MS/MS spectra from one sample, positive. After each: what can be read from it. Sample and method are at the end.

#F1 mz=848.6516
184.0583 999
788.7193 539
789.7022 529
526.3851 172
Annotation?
Ion formula probably C50H91NO7P+. A better scan would help confirm this. tR 22.8 min.

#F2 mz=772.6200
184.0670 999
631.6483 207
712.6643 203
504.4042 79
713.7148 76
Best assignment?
Ion formula probably C44H87NO7P+. Some main peaks are unassigned, so the spectrum may be mixed. tR 22.8 min.

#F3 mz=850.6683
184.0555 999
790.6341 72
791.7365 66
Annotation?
Ion formula probably C50H93NO7P+. A better scan would help confirm this. Some main peaks are unassigned, so the spectrum may be mixed. tR 23.1 min.

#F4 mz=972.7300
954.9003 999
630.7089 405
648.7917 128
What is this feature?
Ion formula probably C54H102NO13+. A better scan would help confirm this. Some main peaks are unassigned, so the spectrum may be mixed. tR 23.1 min.

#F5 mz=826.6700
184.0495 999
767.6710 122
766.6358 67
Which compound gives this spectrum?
Ion formula probably C48H93NO7P+. A better scan would help confirm this. Confidence 0.70. tR 23.1 min.
Peak assignments: 767.6710 C47H92O5P+

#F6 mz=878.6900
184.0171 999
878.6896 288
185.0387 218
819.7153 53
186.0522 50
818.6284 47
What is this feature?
Ion formula probably C52H95NO7P+. The selected precursor is its M+2 isotope peak. tR 23.1 min.

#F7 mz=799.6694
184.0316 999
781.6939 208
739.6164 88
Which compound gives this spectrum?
Likely formula C46H91N2O6P ([M+H]+, ion C46H92N2O6P+). A better scan would help confirm this. Confidence 0.75. tR 23.1 min.

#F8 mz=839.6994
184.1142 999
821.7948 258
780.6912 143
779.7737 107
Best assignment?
The ion is C49H96N2O6P+. A better scan would help confirm this. tR 23.4 min.

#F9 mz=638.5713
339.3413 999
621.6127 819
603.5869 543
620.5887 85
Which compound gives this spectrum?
The ion is C39H76NO5+. A better scan would help confirm this. Some main peaks are unassigned, so the spectrum may be mixed. tR 23.4 min.

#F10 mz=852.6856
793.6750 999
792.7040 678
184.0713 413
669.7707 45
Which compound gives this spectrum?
Ion formula probably C50H95NO7P+. A better scan would help confirm this. tR 23.4 min.

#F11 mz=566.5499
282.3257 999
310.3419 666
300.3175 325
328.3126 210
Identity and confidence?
Ion formula probably C36H72NO3+. A better scan would help confirm this. Some main peaks are unassigned, so the spectrum may be mixed. tR 23.5 min.

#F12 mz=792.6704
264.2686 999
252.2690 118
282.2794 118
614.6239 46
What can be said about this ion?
Likely the lipid HexCer 42:2;O2 (C48H91NO8, [M+H-H2O]+). Confidence 0.82. tR 23.5 min.
Peak assignments: 252.2690 C17H34N+; 264.2686 C18H34N+; 282.2794 C18H36NO+; 614.6239 C42H80NO+

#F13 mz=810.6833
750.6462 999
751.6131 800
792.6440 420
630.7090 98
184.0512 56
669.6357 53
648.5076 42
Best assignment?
Ion formula probably C48H92NO8+. A better scan would help confirm this. tR 23.6 min.

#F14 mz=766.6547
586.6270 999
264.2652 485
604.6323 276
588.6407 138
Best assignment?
Likely the lipid HexCer 40:1;O2 (C46H89NO8, [M+H-H2O]+). Confidence 0.72. tR 23.6 min.
Peak assignments: 586.6270 C41H80N+

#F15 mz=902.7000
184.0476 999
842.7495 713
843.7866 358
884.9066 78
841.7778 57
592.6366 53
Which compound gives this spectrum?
Ion formula probably C54H97NO7P+. A better scan would help confirm this. Some main peaks are unassigned, so the spectrum may be mixed. tR 23.7 min.

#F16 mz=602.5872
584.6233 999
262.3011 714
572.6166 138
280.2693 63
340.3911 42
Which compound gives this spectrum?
The ion is C40H76NO2+. A better scan would help confirm this. Some main peaks are unassigned, so the spectrum may be mixed. tR 23.7 min.

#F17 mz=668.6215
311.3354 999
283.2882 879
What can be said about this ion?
Ion formula probably C41H82NO5+. A better scan would help confirm this. tR 23.7 min.

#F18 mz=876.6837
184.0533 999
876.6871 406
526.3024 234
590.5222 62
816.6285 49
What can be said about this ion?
Ion formula probably C52H95NO7P+. A better scan would help confirm this. tR 23.8 min.

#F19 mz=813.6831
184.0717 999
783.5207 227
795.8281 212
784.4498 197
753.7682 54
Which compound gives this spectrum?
Ion formula probably C47H94N2O6P+. tR 23.8 min.

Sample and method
Organism: Homo sapiens
Acquired on: LTQ Velos ETD
Material: blood plasma
Method: LC-MS/MS lipidomics positive mode
Clinical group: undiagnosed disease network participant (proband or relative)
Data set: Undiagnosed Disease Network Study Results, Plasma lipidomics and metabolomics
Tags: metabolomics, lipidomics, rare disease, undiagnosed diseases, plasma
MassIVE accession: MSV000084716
